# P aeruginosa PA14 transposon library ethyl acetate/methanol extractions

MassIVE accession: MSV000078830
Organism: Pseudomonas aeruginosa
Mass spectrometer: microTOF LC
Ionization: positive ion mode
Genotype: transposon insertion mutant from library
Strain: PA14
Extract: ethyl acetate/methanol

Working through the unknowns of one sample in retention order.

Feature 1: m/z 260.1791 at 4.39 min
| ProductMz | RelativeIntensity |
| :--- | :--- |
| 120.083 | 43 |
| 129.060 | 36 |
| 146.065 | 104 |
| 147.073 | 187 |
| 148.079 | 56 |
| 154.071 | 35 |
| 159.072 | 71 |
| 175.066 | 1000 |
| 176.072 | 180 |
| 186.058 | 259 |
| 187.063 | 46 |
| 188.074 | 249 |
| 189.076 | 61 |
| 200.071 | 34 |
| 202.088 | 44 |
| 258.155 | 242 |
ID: Reads as calcium adduct ion (CaC11H28N2O2+). (p = 0.64)

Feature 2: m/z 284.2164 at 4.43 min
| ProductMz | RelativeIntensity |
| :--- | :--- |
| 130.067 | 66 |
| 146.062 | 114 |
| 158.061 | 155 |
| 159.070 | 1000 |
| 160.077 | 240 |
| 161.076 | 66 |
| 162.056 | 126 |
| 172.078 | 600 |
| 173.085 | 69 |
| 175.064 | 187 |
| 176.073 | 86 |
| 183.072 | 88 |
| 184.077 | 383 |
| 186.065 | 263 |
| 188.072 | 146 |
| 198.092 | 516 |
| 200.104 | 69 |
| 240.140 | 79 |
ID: Reads as calcium adduct ion (CaC14H32N2O+). This scan alone may not settle the call. (p = 0.58)

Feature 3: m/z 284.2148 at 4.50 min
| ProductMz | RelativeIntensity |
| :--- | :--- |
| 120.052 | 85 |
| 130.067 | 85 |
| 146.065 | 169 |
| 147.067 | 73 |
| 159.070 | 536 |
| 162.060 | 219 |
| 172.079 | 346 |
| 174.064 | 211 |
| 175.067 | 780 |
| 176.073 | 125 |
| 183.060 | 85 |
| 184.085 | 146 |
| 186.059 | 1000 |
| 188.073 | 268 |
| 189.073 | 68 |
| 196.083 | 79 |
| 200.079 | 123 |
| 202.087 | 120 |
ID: Reads as calcium adduct ion (CaC14H32N2O+). This scan alone may not settle the call. (p = 0.65)

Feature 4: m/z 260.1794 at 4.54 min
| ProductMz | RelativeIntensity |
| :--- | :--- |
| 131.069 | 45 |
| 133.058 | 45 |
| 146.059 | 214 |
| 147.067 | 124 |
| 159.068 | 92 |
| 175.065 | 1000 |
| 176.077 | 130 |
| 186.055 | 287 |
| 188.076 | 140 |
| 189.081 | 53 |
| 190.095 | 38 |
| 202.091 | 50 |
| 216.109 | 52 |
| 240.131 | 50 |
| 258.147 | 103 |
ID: Reads as calcium adduct ion (CaC11H28N2O2+). (p = 0.64)

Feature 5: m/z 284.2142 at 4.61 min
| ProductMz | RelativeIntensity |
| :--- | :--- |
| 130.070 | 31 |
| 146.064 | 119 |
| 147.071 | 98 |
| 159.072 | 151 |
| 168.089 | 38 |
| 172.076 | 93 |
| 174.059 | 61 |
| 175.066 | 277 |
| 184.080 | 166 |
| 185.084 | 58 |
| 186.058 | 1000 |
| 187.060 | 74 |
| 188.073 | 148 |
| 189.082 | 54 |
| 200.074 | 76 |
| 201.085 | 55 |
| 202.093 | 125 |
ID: Reads as calcium adduct ion (CaC14H32N2O+). This scan alone may not settle the call. (p = 0.77)

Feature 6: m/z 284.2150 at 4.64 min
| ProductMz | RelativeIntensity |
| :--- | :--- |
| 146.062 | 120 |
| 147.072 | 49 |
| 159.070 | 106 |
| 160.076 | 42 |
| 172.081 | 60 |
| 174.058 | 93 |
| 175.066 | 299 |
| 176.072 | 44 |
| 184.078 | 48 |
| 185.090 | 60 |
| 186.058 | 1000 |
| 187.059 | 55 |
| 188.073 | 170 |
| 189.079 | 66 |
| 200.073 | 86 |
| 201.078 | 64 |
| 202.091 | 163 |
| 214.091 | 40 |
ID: Reads as calcium adduct ion (CaC14H32N2O+). (p = 0.84)

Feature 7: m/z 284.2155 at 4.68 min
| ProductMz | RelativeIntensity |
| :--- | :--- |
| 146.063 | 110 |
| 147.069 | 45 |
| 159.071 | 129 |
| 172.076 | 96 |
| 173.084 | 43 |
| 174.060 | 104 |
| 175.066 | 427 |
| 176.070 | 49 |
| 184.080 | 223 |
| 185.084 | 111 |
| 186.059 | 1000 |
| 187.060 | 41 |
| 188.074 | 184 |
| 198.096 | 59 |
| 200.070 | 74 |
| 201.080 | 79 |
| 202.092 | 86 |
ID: Reads as calcium adduct ion (CaC14H32N2O+). (p = 0.84)

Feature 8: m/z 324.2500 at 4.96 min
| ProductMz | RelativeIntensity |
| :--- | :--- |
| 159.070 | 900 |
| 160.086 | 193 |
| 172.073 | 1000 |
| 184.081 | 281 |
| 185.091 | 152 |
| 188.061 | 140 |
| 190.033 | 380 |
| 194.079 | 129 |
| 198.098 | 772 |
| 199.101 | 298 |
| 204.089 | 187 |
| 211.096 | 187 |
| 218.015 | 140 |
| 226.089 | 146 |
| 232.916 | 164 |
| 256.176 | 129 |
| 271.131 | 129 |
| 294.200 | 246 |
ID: Reads as calcium adduct ion (CaC17H36N2O+). This scan alone may not settle the call. (p = 0.50)

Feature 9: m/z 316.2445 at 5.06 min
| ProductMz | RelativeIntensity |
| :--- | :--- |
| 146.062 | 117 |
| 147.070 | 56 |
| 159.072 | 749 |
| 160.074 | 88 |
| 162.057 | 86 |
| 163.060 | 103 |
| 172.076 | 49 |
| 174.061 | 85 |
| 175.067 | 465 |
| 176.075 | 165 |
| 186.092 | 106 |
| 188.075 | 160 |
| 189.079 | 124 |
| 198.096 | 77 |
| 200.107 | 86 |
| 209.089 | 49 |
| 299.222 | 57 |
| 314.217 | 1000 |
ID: Reads as calcium adduct ion (CaC15H36N2O2+). (p = 0.79)

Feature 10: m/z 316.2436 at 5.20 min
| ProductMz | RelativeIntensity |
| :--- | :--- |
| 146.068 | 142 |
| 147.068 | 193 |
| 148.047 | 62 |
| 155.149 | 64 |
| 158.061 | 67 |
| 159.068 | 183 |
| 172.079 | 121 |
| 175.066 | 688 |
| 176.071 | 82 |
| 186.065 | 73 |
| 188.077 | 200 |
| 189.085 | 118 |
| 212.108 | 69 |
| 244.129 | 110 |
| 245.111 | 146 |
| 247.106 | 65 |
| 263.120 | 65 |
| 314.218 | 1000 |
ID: Reads as calcium adduct ion (CaC15H36N2O2+). This scan alone may not settle the call. (p = 0.72)
